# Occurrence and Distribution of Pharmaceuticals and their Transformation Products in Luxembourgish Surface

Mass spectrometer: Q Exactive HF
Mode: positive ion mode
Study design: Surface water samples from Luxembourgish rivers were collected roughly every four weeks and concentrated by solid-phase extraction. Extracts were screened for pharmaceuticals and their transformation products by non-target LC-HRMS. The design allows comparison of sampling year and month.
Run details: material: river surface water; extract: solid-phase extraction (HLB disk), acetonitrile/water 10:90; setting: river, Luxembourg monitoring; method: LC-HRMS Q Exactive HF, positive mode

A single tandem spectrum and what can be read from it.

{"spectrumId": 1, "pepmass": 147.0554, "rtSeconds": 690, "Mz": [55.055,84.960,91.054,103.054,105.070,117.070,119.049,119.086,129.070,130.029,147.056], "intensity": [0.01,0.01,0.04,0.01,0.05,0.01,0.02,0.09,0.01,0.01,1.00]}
C8H7N2O+; most likely C8H6N2O as [M+H]+. No structure assigned.
